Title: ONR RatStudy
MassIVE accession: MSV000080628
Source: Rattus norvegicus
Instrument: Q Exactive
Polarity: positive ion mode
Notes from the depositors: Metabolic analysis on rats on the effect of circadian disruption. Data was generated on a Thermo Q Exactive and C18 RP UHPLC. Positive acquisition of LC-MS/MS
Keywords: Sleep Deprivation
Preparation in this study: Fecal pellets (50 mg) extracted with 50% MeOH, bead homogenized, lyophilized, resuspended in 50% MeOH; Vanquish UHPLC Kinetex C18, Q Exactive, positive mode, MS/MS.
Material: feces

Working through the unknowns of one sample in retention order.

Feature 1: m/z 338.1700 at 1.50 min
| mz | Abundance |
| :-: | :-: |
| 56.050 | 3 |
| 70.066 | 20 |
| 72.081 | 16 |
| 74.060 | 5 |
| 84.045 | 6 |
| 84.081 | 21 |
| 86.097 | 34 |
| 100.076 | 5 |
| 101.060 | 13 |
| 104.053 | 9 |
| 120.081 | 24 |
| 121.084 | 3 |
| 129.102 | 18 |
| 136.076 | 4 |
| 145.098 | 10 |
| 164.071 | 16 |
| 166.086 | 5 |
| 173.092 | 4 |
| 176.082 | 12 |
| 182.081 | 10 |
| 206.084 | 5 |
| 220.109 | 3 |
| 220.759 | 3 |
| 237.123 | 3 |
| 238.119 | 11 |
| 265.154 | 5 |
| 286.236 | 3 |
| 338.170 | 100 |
C16H24N3O5+; most likely C16H23N3O5 as [M+H]+. No structure assigned. This scan alone may not settle the call. Confidence 0.83.

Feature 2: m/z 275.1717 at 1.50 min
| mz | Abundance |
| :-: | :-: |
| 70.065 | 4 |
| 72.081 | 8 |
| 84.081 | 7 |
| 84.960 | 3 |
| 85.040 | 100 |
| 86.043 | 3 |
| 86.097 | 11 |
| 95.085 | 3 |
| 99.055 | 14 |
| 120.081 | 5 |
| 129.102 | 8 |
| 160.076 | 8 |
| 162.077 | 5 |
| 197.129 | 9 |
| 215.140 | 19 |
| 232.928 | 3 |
Fragments with one fitting formula: 99.055 C4H7N2O+, 86.097 C5H12N+, 85.040 C3H5N2O+. Formula candidates: C11H23N4O4+, score 0.26. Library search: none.

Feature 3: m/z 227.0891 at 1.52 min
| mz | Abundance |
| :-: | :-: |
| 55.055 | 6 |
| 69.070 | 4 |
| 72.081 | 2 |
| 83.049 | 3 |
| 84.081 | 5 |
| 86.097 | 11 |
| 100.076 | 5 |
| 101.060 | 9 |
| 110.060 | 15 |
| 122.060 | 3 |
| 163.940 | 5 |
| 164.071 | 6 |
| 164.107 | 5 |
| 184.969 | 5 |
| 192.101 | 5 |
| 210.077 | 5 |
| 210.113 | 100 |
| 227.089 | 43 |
Fragments with one fitting formula: 55.055 C4H7+. Formula: undetermined. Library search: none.

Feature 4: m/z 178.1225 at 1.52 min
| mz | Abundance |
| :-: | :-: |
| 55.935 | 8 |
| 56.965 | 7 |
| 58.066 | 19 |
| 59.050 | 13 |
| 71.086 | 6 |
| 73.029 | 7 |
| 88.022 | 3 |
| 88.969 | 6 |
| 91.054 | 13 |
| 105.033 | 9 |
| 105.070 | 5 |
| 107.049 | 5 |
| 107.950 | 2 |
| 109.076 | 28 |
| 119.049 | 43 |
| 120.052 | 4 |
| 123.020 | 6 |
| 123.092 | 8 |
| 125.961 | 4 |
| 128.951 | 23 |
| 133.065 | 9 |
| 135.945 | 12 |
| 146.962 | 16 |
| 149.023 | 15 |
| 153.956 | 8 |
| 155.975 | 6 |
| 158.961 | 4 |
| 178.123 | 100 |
Neutral losses: C2H7N to 133.065, C3H9N to 119.049. Assigned ions: 133.065 C9H9O+, 119.049 C8H7O+, 105.033 C7H5O+, 91.054 C7H7+, 59.050 C3H7O+, 58.066 C3H8N+. [M]+ of C11H16NO; best candidate, uncertain: trimethyl(phenacyl)azanium, C[N+](C)(C)CC(=O)c1ccccc1.

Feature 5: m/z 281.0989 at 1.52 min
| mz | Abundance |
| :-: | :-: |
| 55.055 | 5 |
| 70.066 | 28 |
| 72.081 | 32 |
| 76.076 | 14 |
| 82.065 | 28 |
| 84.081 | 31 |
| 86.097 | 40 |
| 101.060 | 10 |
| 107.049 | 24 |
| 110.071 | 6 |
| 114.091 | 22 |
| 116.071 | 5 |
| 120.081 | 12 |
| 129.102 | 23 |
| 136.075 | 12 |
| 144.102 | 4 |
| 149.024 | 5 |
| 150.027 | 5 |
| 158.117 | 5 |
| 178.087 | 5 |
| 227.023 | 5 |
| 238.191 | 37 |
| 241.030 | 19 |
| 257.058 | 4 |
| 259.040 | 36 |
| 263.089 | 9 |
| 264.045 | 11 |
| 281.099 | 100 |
Neutral losses: H2O to 263.089. Fragments with one fitting formula: 76.076 C3H10NO+, 72.081 C4H10N+, 70.066 C4H8N+. Formula: undetermined. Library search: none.

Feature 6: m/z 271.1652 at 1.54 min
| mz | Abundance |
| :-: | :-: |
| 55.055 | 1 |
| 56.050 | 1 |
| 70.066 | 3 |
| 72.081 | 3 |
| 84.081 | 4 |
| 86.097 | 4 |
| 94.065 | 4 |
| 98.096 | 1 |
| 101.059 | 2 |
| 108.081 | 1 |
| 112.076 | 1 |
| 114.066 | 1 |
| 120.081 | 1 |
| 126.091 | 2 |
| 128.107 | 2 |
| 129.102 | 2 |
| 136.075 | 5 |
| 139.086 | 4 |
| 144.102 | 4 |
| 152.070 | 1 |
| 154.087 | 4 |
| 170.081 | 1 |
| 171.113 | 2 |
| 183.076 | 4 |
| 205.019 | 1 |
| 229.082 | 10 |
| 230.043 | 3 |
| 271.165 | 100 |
Ion formula probably C13H23N2O4+. This ion alone may not settle the call. Confidence 0.62.

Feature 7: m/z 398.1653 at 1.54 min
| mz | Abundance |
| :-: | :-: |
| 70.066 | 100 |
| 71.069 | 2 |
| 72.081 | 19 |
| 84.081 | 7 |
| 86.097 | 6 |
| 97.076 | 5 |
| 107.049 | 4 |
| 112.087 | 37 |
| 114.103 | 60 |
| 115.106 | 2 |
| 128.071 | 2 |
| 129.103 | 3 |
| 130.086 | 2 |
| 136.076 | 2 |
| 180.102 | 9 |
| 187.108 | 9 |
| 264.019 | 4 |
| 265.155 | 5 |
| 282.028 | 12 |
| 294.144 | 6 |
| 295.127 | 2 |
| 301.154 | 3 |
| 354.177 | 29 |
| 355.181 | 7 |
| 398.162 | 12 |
Neutral losses: CO2 to 354.177. Fragments with one fitting formula: 84.081 C5H10N+, 72.081 C4H10N+, 70.066 C4H8N+. Formula: undetermined. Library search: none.

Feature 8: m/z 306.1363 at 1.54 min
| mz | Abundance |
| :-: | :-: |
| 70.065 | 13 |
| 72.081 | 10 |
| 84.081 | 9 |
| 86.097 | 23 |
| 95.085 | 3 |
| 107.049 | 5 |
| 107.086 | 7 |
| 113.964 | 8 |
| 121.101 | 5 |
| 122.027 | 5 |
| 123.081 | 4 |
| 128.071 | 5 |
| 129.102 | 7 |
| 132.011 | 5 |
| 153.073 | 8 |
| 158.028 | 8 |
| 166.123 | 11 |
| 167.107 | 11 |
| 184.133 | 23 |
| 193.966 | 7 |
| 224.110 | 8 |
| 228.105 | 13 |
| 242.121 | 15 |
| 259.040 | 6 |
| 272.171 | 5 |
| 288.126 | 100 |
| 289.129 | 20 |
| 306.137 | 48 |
Neutral losses: H2O to 288.126, CH2O2 + H2O to 242.121. Fragments with one fitting formula: 86.097 C5H12N+, 72.081 C4H10N+, 70.065 C4H8N+. Formula candidates: C13H24NO5S+, score 0.74. Top candidate: [M+H]+ of C13H23NO5S. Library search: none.

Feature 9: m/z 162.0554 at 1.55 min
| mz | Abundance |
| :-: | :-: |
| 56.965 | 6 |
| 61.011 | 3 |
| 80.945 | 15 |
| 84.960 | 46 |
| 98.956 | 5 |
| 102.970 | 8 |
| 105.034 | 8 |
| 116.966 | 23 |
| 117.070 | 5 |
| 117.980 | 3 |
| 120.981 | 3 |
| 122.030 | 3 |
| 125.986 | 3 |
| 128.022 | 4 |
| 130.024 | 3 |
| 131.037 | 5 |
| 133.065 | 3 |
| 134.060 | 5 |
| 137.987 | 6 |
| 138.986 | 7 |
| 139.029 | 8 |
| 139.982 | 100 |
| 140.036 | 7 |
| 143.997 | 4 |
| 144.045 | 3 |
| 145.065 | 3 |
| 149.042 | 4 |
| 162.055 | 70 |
Composition C9H8NO2+; not identified further. May be an in-source fragment. Some main peaks are unassigned, so the spectrum may be mixed.

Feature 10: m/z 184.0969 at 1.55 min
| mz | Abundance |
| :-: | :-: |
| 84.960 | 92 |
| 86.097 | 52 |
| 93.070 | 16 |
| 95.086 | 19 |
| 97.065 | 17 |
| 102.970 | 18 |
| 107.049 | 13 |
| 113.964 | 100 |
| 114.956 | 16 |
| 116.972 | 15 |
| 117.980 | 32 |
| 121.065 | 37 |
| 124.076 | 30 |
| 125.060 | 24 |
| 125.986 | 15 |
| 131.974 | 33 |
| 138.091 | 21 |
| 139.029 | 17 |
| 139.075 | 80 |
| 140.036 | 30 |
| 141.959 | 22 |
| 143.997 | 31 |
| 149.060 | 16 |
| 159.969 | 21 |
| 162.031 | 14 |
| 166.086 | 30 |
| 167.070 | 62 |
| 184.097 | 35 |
Neutral losses: NH3 to 167.070, H2O to 166.086, CH3NO to 139.075, C2H4O2 to 124.076. Composition C9H14NO3+; not identified further. This scan alone may not settle the call.

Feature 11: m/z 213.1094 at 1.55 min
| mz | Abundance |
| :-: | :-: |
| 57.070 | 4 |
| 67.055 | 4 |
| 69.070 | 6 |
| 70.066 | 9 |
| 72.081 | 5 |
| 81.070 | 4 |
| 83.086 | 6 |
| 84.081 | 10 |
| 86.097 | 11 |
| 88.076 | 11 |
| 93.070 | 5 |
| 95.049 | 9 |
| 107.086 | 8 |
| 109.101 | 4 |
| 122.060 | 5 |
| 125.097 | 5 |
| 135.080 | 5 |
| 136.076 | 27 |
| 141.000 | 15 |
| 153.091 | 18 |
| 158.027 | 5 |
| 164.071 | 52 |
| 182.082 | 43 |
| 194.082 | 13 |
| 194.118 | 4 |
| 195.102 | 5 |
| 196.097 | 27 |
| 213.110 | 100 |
Fragments with one fitting formula: 88.076 C4H10NO+, 84.081 C5H10N+, 69.070 C5H9+. Formula: undetermined. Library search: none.

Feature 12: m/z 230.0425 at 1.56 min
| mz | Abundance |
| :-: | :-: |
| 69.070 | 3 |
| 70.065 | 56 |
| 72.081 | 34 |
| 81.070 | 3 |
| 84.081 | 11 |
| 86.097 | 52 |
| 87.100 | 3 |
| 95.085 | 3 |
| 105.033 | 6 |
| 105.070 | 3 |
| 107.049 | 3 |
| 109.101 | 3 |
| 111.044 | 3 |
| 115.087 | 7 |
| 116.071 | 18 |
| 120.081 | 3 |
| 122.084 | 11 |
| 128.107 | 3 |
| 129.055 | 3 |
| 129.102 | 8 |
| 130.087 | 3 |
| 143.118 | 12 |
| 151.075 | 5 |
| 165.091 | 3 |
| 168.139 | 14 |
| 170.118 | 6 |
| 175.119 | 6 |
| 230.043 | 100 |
Composition C10H9NNaO4+; not identified further. This ion alone may not settle the call.

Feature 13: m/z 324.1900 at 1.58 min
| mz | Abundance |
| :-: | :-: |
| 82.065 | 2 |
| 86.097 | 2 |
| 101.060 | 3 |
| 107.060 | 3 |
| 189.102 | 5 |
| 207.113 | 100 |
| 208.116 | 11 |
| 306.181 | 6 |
Fragments: 306.181 C16H24N3O3+, 207.113 C11H15N2O2+. Ion formula probably C16H26N3O4+. Confidence 0.79.

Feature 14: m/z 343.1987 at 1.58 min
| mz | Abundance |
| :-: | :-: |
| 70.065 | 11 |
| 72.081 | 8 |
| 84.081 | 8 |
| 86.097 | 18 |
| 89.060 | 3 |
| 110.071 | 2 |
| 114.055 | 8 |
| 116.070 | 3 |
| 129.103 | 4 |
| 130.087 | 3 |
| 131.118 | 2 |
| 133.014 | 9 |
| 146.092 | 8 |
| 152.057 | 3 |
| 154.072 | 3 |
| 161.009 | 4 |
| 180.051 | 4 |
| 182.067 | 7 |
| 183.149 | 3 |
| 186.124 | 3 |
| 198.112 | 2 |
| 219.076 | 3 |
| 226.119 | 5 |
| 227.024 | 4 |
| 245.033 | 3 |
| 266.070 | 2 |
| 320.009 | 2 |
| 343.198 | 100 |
C15H27N4O5+; most likely C15H26N4O5 as [M+H]+. No structure assigned. This scan alone may not settle the call. Confidence 0.84.
Candidates for C15H26N4O5 [M+H]+, with the chance of each: Asn-Ile-Pro, CCC(C)C(NC(=O)C(N)CC(N)=O)C(=O)N1CCCC1C(=O)O 0.10 | Asn-Leu-Pro, CC(C)CC(NC(=O)C(N)CC(N)=O)C(=O)N1CCCC1C(=O)O 0.05 | none of these 0.85

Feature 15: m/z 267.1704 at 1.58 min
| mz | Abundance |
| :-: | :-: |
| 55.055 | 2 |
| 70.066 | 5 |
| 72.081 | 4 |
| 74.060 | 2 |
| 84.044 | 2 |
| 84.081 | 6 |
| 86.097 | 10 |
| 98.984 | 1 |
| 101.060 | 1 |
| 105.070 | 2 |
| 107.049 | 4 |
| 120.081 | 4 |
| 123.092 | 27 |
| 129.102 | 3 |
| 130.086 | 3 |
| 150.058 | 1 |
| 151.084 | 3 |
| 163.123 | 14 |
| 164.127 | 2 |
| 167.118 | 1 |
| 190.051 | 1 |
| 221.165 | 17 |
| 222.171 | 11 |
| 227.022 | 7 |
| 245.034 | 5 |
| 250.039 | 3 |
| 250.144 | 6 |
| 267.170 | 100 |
Neutral losses: NH3 to 250.144, CH2O2 to 221.165. Ion formula probably C14H23N2O3+. Confidence 0.67.

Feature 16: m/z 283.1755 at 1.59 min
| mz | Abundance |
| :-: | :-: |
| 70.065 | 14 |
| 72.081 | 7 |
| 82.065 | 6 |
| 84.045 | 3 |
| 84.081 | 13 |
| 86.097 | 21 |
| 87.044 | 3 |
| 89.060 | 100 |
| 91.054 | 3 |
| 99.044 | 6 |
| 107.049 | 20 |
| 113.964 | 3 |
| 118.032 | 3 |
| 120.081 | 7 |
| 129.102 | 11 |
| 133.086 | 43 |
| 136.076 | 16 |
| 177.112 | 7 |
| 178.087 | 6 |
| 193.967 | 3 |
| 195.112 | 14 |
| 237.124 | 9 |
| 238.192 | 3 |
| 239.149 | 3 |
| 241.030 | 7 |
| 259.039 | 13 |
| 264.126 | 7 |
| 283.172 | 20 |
Fragments with one fitting formula: 89.060 C4H9O2+, 86.097 C5H12N+, 70.065 C4H8N+. Formula candidates: C13H23N4O3+, score 0.14. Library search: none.

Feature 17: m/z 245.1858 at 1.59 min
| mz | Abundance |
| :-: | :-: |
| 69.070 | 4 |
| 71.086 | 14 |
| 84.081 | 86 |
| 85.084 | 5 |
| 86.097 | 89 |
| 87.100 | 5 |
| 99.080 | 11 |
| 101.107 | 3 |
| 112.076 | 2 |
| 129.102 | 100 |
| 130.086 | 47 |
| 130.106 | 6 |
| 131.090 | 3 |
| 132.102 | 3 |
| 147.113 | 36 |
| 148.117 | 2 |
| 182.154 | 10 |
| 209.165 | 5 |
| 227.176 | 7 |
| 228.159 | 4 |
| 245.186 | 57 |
[M+H]+ of C12H24N2O3; best candidate, uncertain: 6-amino-2-(hexanoylamino)hexanoic acid, CCCCCC(=O)NC(CCCCN)C(=O)O. Confidence 0.62.
Candidates for C12H24N2O3 [M+H]+, with the chance of each: 6-amino-2-(hexanoylamino)hexanoic acid, CCCCCC(=O)NC(CCCCN)C(=O)O 0.62 | 2-amino-6-(hexanoylamino)hexanoic acid, CCCCCC(=O)NCCCCC(N)C(=O)O 0.05 | none of these 0.33

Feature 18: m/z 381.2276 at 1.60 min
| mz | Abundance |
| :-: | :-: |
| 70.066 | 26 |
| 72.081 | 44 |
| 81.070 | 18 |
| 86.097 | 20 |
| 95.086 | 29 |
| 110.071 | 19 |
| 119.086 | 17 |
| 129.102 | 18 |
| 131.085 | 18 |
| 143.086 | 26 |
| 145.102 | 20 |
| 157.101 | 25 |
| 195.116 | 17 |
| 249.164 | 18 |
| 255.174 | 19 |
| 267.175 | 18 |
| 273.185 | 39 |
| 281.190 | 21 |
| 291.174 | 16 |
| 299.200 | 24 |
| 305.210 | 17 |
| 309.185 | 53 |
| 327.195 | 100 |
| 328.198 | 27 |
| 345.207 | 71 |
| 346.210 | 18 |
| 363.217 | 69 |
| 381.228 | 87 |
Neutral losses: H2O to 363.217, 2 H2O to 345.207, 3 H2O to 327.195. Fragments with one fitting formula: 143.086 C11H11+, 95.086 C7H11+, 72.081 C4H10N+. Formula candidates: C22H29N4O2+, score 0.31. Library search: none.

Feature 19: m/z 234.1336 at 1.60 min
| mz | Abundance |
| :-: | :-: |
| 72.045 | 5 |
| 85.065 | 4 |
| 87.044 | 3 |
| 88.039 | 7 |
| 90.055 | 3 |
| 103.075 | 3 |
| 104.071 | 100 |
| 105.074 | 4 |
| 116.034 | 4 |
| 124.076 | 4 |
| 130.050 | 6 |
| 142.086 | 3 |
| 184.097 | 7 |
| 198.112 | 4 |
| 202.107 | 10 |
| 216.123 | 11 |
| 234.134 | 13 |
Neutral losses: H2O to 216.123. Main product ions: 216.123 C10H18NO4+, 104.071 C4H10NO2+. [M+H]+ of C10H19NO5; best candidate, uncertain: Methyl pantothenate, COC(=O)CCNC(=O)C(O)C(C)(C)CO. Class: Carboxylic acids and derivatives. Confidence 0.65.
Candidates for C10H19NO5 [M+H]+, with the chance of each: Methyl pantothenate, COC(=O)CCNC(=O)C(O)C(C)(C)CO 0.65 | none of these 0.35
